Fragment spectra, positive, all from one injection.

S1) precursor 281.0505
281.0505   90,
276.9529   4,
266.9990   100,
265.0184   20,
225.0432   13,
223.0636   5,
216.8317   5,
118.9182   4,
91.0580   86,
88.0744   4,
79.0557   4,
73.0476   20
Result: Likely siloxane background ion. RT 1.5 min.

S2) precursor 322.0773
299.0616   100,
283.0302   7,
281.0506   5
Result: Likely siloxane background ion. RT 1.5 min.

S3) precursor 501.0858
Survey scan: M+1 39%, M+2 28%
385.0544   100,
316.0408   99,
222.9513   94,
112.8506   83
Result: Tentative composition C23H21F3KN2O3S+. This ion alone may not settle the call. RT 1.5 min.

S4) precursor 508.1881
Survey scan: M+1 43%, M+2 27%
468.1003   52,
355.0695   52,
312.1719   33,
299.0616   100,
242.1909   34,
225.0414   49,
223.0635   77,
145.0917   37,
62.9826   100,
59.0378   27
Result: Likely siloxane background ion. RT 1.5 min.

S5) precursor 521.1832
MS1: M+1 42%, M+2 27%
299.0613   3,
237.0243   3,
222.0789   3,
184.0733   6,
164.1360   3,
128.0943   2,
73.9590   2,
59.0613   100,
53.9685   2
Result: Formula candidates: C17H33N2O16+ (score 0.11, explains 80%). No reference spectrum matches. RT 1.5 min.

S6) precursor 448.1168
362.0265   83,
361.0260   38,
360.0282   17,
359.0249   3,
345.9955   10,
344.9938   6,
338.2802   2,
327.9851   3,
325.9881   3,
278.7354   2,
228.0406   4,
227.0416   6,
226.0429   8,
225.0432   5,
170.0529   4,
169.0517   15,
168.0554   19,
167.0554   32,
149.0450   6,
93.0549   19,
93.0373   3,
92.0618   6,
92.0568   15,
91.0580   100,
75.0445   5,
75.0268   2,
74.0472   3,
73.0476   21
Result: Likely metal adduct ion. RT 1.5 min.

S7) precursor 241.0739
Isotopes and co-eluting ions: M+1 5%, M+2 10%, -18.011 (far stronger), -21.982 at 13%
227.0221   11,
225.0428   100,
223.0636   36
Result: Likely siloxane background ion. RT 1.5 min.

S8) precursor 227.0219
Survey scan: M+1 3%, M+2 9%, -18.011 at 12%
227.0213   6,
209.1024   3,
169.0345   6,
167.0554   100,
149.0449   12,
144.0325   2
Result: Likely siloxane background ion. RT 1.5 min.

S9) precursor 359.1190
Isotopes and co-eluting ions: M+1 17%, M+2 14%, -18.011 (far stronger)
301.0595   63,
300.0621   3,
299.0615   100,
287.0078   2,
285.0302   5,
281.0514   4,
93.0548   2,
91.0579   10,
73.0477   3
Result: Likely siloxane background ion. RT 1.6 min.

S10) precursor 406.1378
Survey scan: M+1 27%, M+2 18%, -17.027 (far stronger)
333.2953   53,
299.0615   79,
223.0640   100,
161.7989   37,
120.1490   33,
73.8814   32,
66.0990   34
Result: Likely siloxane background ion. This scan alone may not settle the call. RT 1.6 min.

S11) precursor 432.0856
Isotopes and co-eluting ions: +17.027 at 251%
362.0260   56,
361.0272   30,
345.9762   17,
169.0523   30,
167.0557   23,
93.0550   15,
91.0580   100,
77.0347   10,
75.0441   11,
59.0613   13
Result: Formula candidates: C19H18N3O7S+ (score 0.17, explains 100%). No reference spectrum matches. RT 1.6 min.

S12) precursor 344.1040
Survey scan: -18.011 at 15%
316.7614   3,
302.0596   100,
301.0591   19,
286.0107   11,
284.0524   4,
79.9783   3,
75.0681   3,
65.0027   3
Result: Formula candidates: C18H19NO4P+ (score 0.27, explains 51%). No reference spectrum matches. RT 1.6 min.

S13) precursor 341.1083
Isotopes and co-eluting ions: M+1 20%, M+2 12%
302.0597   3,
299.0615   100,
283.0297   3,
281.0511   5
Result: Likely siloxane background ion. RT 1.6 min.

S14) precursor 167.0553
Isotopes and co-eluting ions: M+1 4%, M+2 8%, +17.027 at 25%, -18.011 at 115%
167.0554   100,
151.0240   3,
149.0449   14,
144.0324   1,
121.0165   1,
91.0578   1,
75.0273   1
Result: Likely siloxane background ion. RT 1.6 min.

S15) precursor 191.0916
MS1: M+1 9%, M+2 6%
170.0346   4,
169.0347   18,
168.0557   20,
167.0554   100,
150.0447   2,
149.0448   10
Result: Likely siloxane background ion. RT 1.6 min.

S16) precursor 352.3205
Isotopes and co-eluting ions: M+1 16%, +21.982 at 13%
335.2960   62 [C22H39O2+],
123.1172   33 [C9H15+],
109.1015   64 [C8H13+],
95.0861   100 [C7H11+],
81.0706   98 [C6H9+],
57.0709   23 [C4H9+]
Result: Likely formula C22H38O2 ([M+NH4]+, ion C22H42NO2+). Likely class: Fatty Acyls. RT 1.6 min.

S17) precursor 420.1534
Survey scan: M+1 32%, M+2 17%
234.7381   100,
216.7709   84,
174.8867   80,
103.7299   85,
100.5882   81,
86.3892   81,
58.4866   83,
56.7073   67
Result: Tentative composition C21H23N3NaO5+. This scan alone may not settle the call. Some main peaks are unassigned, so the spectrum may be mixed. RT 1.6 min.

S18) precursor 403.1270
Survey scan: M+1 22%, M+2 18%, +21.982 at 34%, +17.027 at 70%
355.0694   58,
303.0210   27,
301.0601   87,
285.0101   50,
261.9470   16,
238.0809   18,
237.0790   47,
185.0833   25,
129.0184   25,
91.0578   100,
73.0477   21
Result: Tentative composition C21H20N2NaO5+. This ion alone may not settle the call. RT 1.6 min.

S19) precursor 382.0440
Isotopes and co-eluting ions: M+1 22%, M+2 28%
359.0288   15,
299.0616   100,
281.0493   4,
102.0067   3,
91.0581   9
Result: Likely siloxane background ion. RT 1.6 min.

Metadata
Organism or sample type: Homo sapiens
Instrument: Thermo Scientific Q Exactive Orbitrap
Material: cerebrospinal fluid
Treatment: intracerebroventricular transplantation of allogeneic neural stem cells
Time: 1 month after transplantation
Clinical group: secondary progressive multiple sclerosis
Method: lipidomics positive mode
Sample metadata: time group: FU1
Study: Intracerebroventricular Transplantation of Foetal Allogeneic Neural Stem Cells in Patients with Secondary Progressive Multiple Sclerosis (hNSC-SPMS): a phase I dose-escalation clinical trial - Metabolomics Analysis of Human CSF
